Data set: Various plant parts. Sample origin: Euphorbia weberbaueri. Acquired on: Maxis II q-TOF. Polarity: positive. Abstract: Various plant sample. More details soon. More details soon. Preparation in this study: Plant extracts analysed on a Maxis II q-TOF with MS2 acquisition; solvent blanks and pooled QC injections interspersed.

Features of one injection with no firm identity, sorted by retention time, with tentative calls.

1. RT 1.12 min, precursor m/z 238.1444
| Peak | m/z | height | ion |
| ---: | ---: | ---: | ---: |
| 1 | 87.0398 | 0.01 |  |
| 2 | 109.1057 | 0.01 |  |
| 3 | 119.0836 | 0.01 |  |
| 4 | 123.0756 | 0.01 |  |
| 5 | 126.1245 | 0.01 |  |
| 6 | 136.1135 | 0.02 | C9H14N+ (loss of C4H6O3) |
| 7 | 137.0941 | 0.01 |  |
| 8 | 137.1290 | 0.01 |  |
| 9 | 148.0756 | 0.01 |  |
| 10 | 160.2039 | 0.01 |  |
| 11 | 163.0700 | 0.01 |  |
| 12 | 163.1131 | 0.01 |  |
| 13 | 163.1487 | 0.01 |  |
| 14 | 178.1208 | 0.35 | C11H16NO+ (loss of C2H4O2) |
| 15 | 179.1117 | 0.01 |  |
| 16 | 186.9864 | 0.01 |  |
| 17 | 220.0403 | 0.01 |  |
| 18 | 238.1424 | 1.00 | C13H20NO3+ precursor |
Call: C13H20NO3+; most likely C13H19NO3 as [M+H]+. No structure assigned. (p = 0.83)

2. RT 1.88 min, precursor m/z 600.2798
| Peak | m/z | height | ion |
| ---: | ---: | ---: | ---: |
| 1 | 106.0287 | 0.15 | C6H4NO+ |
| 2 | 107.0475 | 0.12 | C7H7O+ |
| 3 | 109.0990 | 0.10 |  |
| 4 | 121.1010 | 0.10 | C9H13+ |
| 5 | 123.0802 | 0.17 | C8H11O+ |
| 6 | 124.0384 | 0.64 | C6H6NO2+ |
| 7 | 161.0952 | 0.18 | C11H13O+ |
| 8 | 161.1314 | 0.12 | C12H17+ |
| 9 | 269.1908 | 0.21 | C19H25O+ |
| 10 | 279.1722 | 0.22 | C20H23O+ |
| 11 | 297.1815 | 0.52 | C20H25O2+ |
| 12 | 298.1872 | 0.19 |  |
| 13 | 315.1935 | 0.19 | C20H27O3+ |
| 14 | 357.2071 | 0.11 |  |
| 15 | 375.2191 | 0.16 |  |
| 16 | 420.2136 | 0.12 | C26H30NO4+ (loss of C6H12O6) |
| 17 | 438.2204 | 0.15 |  |
| 18 | 600.2770 | 1.00 | C32H42NO10+ precursor |
Call: Best ion formula, uncertain: C32H42NO10+. Another ion of the same compound would help confirm this. (p = 0.50)

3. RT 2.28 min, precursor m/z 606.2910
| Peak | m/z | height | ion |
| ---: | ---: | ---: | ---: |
| 1 | 107.0484 | 0.17 | C7H7O+ |
| 2 | 135.1169 | 0.10 | C10H15+ |
| 3 | 161.0959 | 0.15 | C11H13O+ |
| 4 | 173.1321 | 0.10 | C13H17+ |
| 5 | 191.1435 | 0.10 | C13H19O+ |
| 6 | 235.1311 | 0.08 | C14H19O3+ |
| 7 | 241.1582 | 0.13 | C17H21O+ |
| 8 | 251.1790 | 0.15 | C19H23+ |
| 9 | 269.1877 | 0.35 | C19H25O+ |
| 10 | 279.1733 | 0.47 | C20H23O+ |
| 11 | 280.1757 | 0.10 |  |
| 12 | 297.1836 | 1.00 | C20H25O2+ |
| 13 | 298.1873 | 0.33 |  |
| 14 | 315.1947 | 0.53 | C20H27O3+ |
| 15 | 316.1968 | 0.09 |  |
| 16 | 357.2037 | 0.37 | C22H29O4+ |
| 17 | 375.2148 | 0.34 | C22H31O5+ |
| 18 | 376.2187 | 0.09 |  |
Call: Best ion formula, uncertain: C31H44NO11+. Another ion of the same compound would help confirm this. (p = 0.57)

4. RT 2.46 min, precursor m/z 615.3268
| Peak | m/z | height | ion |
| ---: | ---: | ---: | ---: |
| 1 | 95.0823 | 0.12 |  |
| 2 | 107.0469 | 0.15 |  |
| 3 | 123.0844 | 0.12 |  |
| 4 | 133.1001 | 0.13 | C10H13+ |
| 5 | 175.0772 | 0.16 |  |
| 6 | 189.1310 | 0.12 |  |
| 7 | 201.1283 | 0.12 | C14H17O+ |
| 8 | 269.1892 | 0.21 | C19H25O+ |
| 9 | 279.1731 | 0.14 | C20H23O+ |
| 10 | 297.1851 | 0.34 | C20H25O2+ |
| 11 | 313.1756 | 0.26 |  |
| 12 | 315.1961 | 0.28 | C20H27O3+ |
| 13 | 357.2100 | 0.12 | C15H33O9+ |
| 14 | 375.2175 | 0.19 | C22H31O5+ |
| 15 | 553.2248 | 0.12 |  |
| 16 | 557.2605 | 0.12 |  |
| 17 | 612.2401 | 0.20 |  |
| 18 | 613.2477 | 1.00 |  |
Call: Composition C33H47N2O9+; not identified further. Another ion of the same compound would help confirm this. (p = 0.97)

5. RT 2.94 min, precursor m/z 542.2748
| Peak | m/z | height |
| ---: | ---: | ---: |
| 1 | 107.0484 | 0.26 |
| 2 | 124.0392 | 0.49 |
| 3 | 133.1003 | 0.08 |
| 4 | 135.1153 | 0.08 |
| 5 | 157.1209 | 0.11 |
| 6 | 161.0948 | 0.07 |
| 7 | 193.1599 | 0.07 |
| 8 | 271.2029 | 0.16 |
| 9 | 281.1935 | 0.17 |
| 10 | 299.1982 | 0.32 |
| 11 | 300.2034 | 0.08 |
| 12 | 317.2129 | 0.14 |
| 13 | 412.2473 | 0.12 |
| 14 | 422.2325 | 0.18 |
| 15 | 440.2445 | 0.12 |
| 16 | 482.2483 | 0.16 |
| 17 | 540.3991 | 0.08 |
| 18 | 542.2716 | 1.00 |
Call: Candidate ion formulas, none certain: C30H40NO8+ (score 0.23, explains 92%). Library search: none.

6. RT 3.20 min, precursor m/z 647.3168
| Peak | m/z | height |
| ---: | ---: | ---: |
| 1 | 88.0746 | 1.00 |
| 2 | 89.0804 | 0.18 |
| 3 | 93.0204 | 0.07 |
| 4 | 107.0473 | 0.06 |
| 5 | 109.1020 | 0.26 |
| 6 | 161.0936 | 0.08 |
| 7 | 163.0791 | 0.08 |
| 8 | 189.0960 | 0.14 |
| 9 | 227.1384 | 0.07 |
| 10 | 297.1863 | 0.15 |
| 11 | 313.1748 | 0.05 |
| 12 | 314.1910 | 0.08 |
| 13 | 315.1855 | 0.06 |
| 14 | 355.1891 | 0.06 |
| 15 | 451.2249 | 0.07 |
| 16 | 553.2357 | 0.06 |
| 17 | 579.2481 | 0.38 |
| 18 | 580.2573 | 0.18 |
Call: Mass differences fit C5H8 to 579.2481. Fragments with one fitting formula: 109.1020 C8H13+, 88.0746 C4H10NO+. Formula: undetermined. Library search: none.

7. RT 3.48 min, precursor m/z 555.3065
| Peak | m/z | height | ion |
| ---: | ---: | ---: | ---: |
| 1 | 88.0743 | 0.55 | C4H10NO+ |
| 2 | 105.0331 | 0.28 | C7H5O+ |
| 3 | 123.0788 | 0.23 | C8H11O+ |
| 4 | 148.0791 | 0.25 |  |
| 5 | 155.1020 | 0.36 |  |
| 6 | 225.1260 | 0.22 | C16H17O+ |
| 7 | 267.1729 | 0.42 |  |
| 8 | 279.1683 | 0.39 | C15H23N2O3+ |
| 9 | 297.1802 | 0.30 | C15H25N2O4+ |
| 10 | 297.1956 | 0.23 | C19H25N2O+ |
| 11 | 299.1976 | 0.58 |  |
| 12 | 313.1787 | 0.39 |  |
| 13 | 315.1959 | 0.40 | C20H27O3+ |
| 14 | 434.2215 | 0.29 |  |
| 15 | 435.2148 | 0.21 |  |
| 16 | 493.2133 | 0.49 |  |
| 17 | 494.2174 | 0.30 |  |
| 18 | 553.2416 | 1.00 |  |
Call: Composition C31H43N2O7+; not identified further. Another ion of the same compound would help confirm this. (p = 0.97)

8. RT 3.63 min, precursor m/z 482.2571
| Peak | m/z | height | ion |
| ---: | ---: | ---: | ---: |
| 1 | 107.0476 | 0.08 | C7H7O+ |
| 2 | 163.1478 | 0.11 | C12H19+ |
| 3 | 213.1616 | 0.06 | C16H21+ |
| 4 | 219.1379 | 0.06 | C14H19O2+ |
| 5 | 253.1937 | 0.18 | C19H25+ |
| 6 | 271.2027 | 0.29 | C19H27O+ |
| 7 | 272.2075 | 0.05 |  |
| 8 | 281.1883 | 0.25 | C20H25O+ |
| 9 | 282.1942 | 0.05 |  |
| 10 | 299.2002 | 1.00 | C20H27O2+ (loss of C8H9NO4) |
| 11 | 300.1996 | 0.21 |  |
| 12 | 317.2115 | 0.06 | C20H29O3+ (loss of C8H7NO3) |
| 13 | 359.2175 | 0.07 | C22H31O4+ (loss of C6H5NO2) |
| 14 | 377.2132 | 0.07 | C25H29O3+ (loss of C3H7NO3) |
| 15 | 405.2089 | 0.30 | C26H29O4+ (loss of C2H7NO2) |
| 16 | 406.2133 | 0.06 |  |
| 17 | 465.2272 | 0.21 | C28H33O6+ (loss of NH3) |
| 18 | 466.2298 | 0.09 |  |
Call: Best ion formula, uncertain: C28H36NO6+. (p = 0.51)

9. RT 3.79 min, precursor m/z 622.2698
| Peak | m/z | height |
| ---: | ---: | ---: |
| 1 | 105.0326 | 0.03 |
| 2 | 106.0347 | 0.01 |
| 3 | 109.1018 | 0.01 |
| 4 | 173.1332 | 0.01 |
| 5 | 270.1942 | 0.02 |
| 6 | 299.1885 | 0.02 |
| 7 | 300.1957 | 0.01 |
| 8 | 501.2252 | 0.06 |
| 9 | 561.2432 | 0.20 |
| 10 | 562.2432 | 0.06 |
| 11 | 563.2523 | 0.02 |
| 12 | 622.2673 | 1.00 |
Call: Mass differences fit C2H4O2 to 562.2432. Fragments with one fitting formula: 109.1018 C8H13+. Candidate ion formulas, none certain: C27H44NO15+ (score 0.27, explains 94%). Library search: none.

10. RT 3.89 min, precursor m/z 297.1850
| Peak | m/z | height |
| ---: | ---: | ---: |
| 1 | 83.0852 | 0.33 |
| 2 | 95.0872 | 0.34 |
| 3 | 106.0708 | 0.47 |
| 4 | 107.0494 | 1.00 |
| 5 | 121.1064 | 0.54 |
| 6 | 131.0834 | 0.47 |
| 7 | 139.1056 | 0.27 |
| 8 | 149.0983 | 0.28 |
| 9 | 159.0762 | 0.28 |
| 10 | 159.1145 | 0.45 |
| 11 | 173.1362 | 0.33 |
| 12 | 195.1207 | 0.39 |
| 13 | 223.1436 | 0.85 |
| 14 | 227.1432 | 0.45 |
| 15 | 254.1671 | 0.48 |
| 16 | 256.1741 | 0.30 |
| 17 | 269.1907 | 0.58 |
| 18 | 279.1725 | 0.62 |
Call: Mass differences fit H2O to 279.1725, CO to 269.1907. Fragments with one fitting formula: 95.0872 C7H11+, 83.0852 C6H11+. Formula: undetermined. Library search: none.

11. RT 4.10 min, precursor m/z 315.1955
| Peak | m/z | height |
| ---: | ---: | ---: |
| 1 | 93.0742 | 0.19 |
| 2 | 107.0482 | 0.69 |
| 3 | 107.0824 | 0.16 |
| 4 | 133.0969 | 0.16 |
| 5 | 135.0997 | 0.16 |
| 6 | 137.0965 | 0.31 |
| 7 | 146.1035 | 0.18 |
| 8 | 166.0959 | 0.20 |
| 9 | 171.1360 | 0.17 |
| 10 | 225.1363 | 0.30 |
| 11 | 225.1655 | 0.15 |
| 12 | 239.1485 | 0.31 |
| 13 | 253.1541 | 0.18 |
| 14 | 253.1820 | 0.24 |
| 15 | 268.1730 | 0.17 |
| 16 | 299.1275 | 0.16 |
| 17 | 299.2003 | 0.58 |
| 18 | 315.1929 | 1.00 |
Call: Best ion formula, uncertain: C20H27O3+. Much of the strong signal is not assigned to this ion.

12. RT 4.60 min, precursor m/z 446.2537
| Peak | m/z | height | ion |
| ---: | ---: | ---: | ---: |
| 1 | 137.0938 | 0.07 |  |
| 2 | 147.1151 | 0.20 | C11H15+ |
| 3 | 159.1181 | 0.09 | C12H15+ |
| 4 | 161.0960 | 0.14 | C11H13O+ |
| 5 | 175.1101 | 0.08 | C12H15O+ |
| 6 | 211.1447 | 0.08 |  |
| 7 | 239.1412 | 0.50 | C17H19O+ |
| 8 | 240.1460 | 0.12 |  |
| 9 | 253.1936 | 0.15 | C19H25+ (loss of C6H11NO6) |
| 10 | 257.1526 | 0.11 | C17H21O2+ (loss of C8H15NO4) |
| 11 | 271.2072 | 0.14 | C19H27O+ (loss of C6H9NO5) |
| 12 | 281.1884 | 0.20 | C20H25O+ (loss of C5H11NO5) |
| 13 | 299.1986 | 0.42 | C20H27O2+ (loss of C5H9NO4) |
| 14 | 300.2029 | 0.10 |  |
| 15 | 317.2084 | 0.28 | C20H29O3+ (loss of C5H7NO3) |
| 16 | 318.2146 | 0.07 |  |
| 17 | 429.2266 | 1.00 | C25H33O6+ (loss of NH3) |
| 18 | 430.2285 | 0.31 |  |
Call: C25H36NO6+; most likely C25H32O6 as [M+NH4]+. No structure assigned. (p = 0.77)

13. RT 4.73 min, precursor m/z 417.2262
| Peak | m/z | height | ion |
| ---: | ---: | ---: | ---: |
| 1 | 83.0491 | 0.09 | C5H7O+ |
| 2 | 109.1039 | 0.10 |  |
| 3 | 135.1171 | 0.12 | C10H15+ |
| 4 | 157.1008 | 0.09 | C12H13+ |
| 5 | 175.0742 | 0.15 | C11H11O2+ |
| 6 | 183.1181 | 0.10 | C14H15+ |
| 7 | 187.1085 | 0.16 |  |
| 8 | 197.1312 | 0.15 | C15H17+ |
| 9 | 213.1278 | 0.18 | C15H17O+ |
| 10 | 227.1350 | 0.10 |  |
| 11 | 251.1765 | 0.16 | C19H23+ (loss of C5H10O6) |
| 12 | 255.1377 | 0.22 | C17H19O2+ (loss of C7H14O4) |
| 13 | 269.1944 | 0.13 |  |
| 14 | 297.1839 | 1.00 | C20H25O2+ (loss of C4H8O4) |
| 15 | 298.1884 | 0.13 |  |
| 16 | 315.1966 | 0.17 | C20H27O3+ (loss of C4H6O3) |
| 17 | 357.2036 | 0.41 | C22H29O4+ (loss of C2H4O2) |
| 18 | 358.2054 | 0.13 |  |
Call: C24H33O6+; most likely C24H32O6 as [M+H]+. No structure assigned. A better scan would help confirm this. (p = 0.76)

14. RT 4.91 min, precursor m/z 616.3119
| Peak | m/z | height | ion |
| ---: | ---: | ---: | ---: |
| 1 | 105.0322 | 0.14 | C7H5O+ |
| 2 | 107.0492 | 0.13 | C7H7O+ |
| 3 | 109.1007 | 0.13 | C8H13+ |
| 4 | 121.1001 | 0.11 | C9H13+ |
| 5 | 135.1156 | 0.14 | C10H15+ |
| 6 | 187.1123 | 0.17 | C13H15O+ |
| 7 | 205.1584 | 0.10 | C14H21O+ |
| 8 | 213.1264 | 0.22 | C15H17O+ |
| 9 | 229.1205 | 0.11 | C15H17O2+ |
| 10 | 253.1586 | 0.11 | C18H21O+ |
| 11 | 255.1375 | 0.20 | C17H19O2+ |
| 12 | 269.1896 | 0.30 | C19H25O+ |
| 13 | 279.1733 | 0.27 | C20H23O+ |
| 14 | 297.1842 | 1.00 | C20H25O2+ |
| 15 | 298.1876 | 0.20 |  |
| 16 | 315.1939 | 0.24 | C20H27O3+ |
| 17 | 357.2043 | 0.43 | C22H29O4+ |
| 18 | 358.2116 | 0.09 |  |
Call: C33H46NO10+; most likely C33H42O10 as [M+NH4]+. No structure assigned. (p = 0.88)

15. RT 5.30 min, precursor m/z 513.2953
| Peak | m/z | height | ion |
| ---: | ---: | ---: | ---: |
| 1 | 88.0729 | 0.43 |  |
| 2 | 121.0977 | 0.25 | C4H13N2O2+ |
| 3 | 133.0913 | 0.40 |  |
| 4 | 137.0918 | 0.25 | C4H13N2O3+ |
| 5 | 179.1075 | 0.23 | C11H15O2+ |
| 6 | 215.1402 | 0.29 |  |
| 7 | 235.1439 | 0.21 | C13H19N2O2+ |
| 8 | 237.1268 | 0.26 | C17H17O+ |
| 9 | 279.1740 | 1.00 | C20H23O+ |
| 10 | 280.1733 | 0.26 | C12H26NO6+ |
| 11 | 281.1866 | 0.39 |  |
| 12 | 285.1833 | 0.44 |  |
| 13 | 297.1801 | 0.36 | C15H25N2O4+ |
| 14 | 313.1831 | 0.48 |  |
| 15 | 315.2088 | 0.31 |  |
| 16 | 327.1948 | 0.69 | C21H27O3+ (loss of C8H14N2O3) |
| 17 | 375.2306 | 0.31 |  |
| 18 | 437.2274 | 0.35 | C27H33O5+ (loss of C2H8N2O) |
Call: Best ion formula, uncertain: C29H41N2O6+. Another ion of the same compound would help confirm this. (p = 0.84)

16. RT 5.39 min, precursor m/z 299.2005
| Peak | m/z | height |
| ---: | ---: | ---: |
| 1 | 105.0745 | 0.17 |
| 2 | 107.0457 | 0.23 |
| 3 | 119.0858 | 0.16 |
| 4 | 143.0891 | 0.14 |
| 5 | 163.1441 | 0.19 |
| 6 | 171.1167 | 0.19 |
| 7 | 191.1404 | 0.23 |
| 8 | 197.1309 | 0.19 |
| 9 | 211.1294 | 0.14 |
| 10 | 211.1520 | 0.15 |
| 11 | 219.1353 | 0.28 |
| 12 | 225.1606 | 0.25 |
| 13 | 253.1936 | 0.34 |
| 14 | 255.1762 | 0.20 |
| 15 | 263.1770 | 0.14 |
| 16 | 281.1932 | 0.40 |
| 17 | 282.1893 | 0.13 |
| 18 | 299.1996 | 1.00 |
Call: Best ion formula, uncertain: C20H27O2+.

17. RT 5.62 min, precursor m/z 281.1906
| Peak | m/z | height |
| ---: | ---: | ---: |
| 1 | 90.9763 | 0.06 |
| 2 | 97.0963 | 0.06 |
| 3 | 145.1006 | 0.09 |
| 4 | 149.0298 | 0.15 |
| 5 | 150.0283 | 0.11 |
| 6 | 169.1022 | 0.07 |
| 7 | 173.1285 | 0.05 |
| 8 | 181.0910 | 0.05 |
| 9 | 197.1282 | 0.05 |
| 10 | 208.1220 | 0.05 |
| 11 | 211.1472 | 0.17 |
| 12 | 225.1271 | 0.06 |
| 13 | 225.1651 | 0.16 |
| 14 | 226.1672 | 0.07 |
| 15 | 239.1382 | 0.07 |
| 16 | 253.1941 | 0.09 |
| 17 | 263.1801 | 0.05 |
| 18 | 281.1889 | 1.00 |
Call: Best ion formula, uncertain: C20H25O+. Possibly formed in the source.

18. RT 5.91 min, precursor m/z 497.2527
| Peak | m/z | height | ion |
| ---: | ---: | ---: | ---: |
| 1 | 107.0487 | 0.08 | C7H7O+ |
| 2 | 109.0997 | 0.11 | C8H13+ |
| 3 | 121.0276 | 0.67 | C7H5O2+ |
| 4 | 211.1458 | 0.07 | C16H19+ |
| 5 | 239.1405 | 0.06 | C17H19O+ |
| 6 | 241.1608 | 0.08 | C17H21O+ |
| 7 | 253.1943 | 0.12 | C19H25+ |
| 8 | 271.2077 | 0.24 | C19H27O+ |
| 9 | 272.2069 | 0.06 |  |
| 10 | 281.1898 | 0.23 | C20H25O+ |
| 11 | 282.1911 | 0.10 |  |
| 12 | 295.1677 | 0.08 | C20H23O2+ |
| 13 | 299.1985 | 1.00 | C20H27O2+ (loss of C9H10O5) |
| 14 | 300.2040 | 0.27 |  |
| 15 | 313.1786 | 0.12 | C20H25O3+ (loss of C9H12O4) |
| 16 | 421.2371 | 0.08 | C27H33O4+ (loss of C2H4O3) |
| 17 | 437.2280 | 0.31 | C27H33O5+ (loss of C2H4O2) |
| 18 | 438.2318 | 0.08 |  |
Call: Best ion formula, uncertain: C29H37O7+. (p = 0.72)

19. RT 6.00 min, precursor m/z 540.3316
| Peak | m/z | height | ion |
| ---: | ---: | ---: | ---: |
| 1 | 133.0643 | 0.49 | C9H9O+ |
| 2 | 139.1109 | 0.12 |  |
| 3 | 175.0755 | 0.12 | C11H11O2+ |
| 4 | 175.1099 | 0.69 |  |
| 5 | 176.1143 | 0.12 |  |
| 6 | 225.1271 | 0.11 |  |
| 7 | 227.1065 | 0.13 |  |
| 8 | 267.1736 | 0.40 |  |
| 9 | 277.1606 | 0.11 | C20H21O+ |
| 10 | 281.1882 | 0.18 |  |
| 11 | 295.1681 | 1.00 |  |
| 12 | 296.1706 | 0.21 |  |
| 13 | 299.1988 | 0.33 |  |
| 14 | 300.2077 | 0.13 |  |
| 15 | 313.1795 | 0.74 |  |
| 16 | 314.1779 | 0.14 | C19H24NO3+ |
| 17 | 357.1798 | 0.11 |  |
| 18 | 487.2815 | 0.12 |  |
Call: Best ion formula, uncertain: C30H47NNaO6+. Another ion of the same compound would help confirm this. (p = 0.59)

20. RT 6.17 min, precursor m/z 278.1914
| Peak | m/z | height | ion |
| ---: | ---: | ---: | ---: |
| 1 | 91.0533 | 0.06 | C7H7+ (loss of C13H17N) |
| 2 | 105.0668 | 0.03 |  |
| 3 | 117.0702 | 0.07 | C9H9+ (loss of C11H15N) |
| 4 | 118.0763 | 0.01 |  |
| 5 | 129.0695 | 0.02 | C10H9+ (loss of C10H15N) |
| 6 | 149.0229 | 0.28 |  |
| 7 | 155.0838 | 0.02 | C12H11+ (loss of C8H13N) |
| 8 | 159.1260 | 0.01 |  |
| 9 | 167.0311 | 0.02 |  |
| 10 | 178.0806 | 0.01 |  |
| 11 | 191.0837 | 0.03 | C15H11+ (loss of C5H13N) |
| 12 | 193.1030 | 0.01 |  |
| 13 | 205.0898 | 0.01 |  |
| 14 | 218.1128 | 0.02 |  |
| 15 | 219.1104 | 0.01 |  |
| 16 | 233.1315 | 0.18 | C18H17+ (loss of C2H7N) |
| 17 | 234.1290 | 0.04 | C17H16N+ (loss of C3H8) |
| 18 | 278.1892 | 1.00 | C20H24N+ precursor |
Call: Composition C20H24N+; not identified further. (p = 1.00)

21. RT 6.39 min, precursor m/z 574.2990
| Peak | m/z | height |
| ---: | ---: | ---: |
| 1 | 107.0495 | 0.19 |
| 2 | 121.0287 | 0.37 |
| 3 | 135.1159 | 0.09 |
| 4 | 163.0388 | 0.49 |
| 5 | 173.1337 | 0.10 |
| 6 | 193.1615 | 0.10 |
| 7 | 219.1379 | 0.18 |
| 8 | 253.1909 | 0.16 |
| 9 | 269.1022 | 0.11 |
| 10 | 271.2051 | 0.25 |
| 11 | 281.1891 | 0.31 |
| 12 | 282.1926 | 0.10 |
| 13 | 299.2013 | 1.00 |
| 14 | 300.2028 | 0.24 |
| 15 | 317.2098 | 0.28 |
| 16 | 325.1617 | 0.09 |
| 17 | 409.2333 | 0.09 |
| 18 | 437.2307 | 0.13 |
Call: Candidate ion formulas, none certain: C29H45NNaO9+ (score 0.12, explains 96%). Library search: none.

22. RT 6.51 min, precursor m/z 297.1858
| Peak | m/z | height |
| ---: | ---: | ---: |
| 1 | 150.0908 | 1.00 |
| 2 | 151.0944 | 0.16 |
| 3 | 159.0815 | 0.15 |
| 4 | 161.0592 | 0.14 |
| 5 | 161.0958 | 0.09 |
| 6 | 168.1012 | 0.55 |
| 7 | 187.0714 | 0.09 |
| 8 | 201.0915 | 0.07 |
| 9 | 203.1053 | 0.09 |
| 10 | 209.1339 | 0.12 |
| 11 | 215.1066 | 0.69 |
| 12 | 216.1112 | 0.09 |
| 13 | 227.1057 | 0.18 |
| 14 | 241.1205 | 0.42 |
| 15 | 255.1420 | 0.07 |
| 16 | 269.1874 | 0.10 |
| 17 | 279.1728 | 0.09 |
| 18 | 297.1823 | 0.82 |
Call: Composition C20H25O2+; not identified further.

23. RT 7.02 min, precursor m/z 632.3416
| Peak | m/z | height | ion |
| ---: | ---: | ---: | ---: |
| 1 | 83.0483 | 0.74 | C5H7O+ |
| 2 | 161.0966 | 0.18 | C11H13O+ |
| 3 | 225.1245 | 0.16 | C16H17O+ |
| 4 | 239.1432 | 0.11 | C17H19O+ |
| 5 | 239.1769 | 0.10 | C18H23+ |
| 6 | 267.1725 | 0.43 | C19H23O+ |
| 7 | 268.1771 | 0.12 |  |
| 8 | 277.1572 | 0.15 | C20H21O+ |
| 9 | 285.1829 | 0.21 | C19H25O2+ |
| 10 | 295.1667 | 0.58 | C20H23O2+ |
| 11 | 296.1749 | 0.13 |  |
| 12 | 313.1787 | 0.36 | C20H25O3+ |
| 13 | 355.1881 | 0.16 | C22H27O4+ |
| 14 | 455.2364 | 0.10 |  |
| 15 | 515.2603 | 1.00 | C29H39O8+ (loss of C5H11NO2) |
| 16 | 516.2646 | 0.38 |  |
| 17 | 555.2904 | 0.66 | C32H43O8+ (loss of C2H7NO2) |
| 18 | 556.2981 | 0.27 |  |
Call: [M+NH4]+ of C34H46O10; a weak lead is CC=C(C)C(=O)OC1C(C)C(=O)C23CC(C)C(OC(C)=O)C2(C=C(C)C(OC(C)=O)C(OC(=O)C(C)=CC)C2C1C2(C)C)O3 or something close to it. Likely class: Prenol lipids. (p = 0.51)

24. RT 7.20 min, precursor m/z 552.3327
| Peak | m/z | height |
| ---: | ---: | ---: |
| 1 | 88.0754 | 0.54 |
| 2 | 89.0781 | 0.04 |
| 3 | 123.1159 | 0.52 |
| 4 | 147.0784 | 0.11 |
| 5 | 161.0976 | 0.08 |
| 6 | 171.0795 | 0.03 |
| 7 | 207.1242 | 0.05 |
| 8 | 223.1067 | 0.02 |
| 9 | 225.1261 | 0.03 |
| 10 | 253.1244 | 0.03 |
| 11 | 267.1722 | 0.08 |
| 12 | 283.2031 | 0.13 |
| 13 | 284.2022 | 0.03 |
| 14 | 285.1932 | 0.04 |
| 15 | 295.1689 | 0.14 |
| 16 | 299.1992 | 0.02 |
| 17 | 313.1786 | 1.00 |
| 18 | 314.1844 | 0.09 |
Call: Fragments with one fitting formula: 88.0754 C4H10NO+. Candidate ion formulas, none certain: C33H46NO6+ (score 0.17, explains 97%). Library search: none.

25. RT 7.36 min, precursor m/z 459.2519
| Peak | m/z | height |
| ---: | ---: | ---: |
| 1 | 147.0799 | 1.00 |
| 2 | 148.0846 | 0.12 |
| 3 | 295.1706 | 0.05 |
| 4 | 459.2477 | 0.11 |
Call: Candidate ion formulas, none certain: C22H39N2O6S+ (score 0.12, explains 94%). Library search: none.
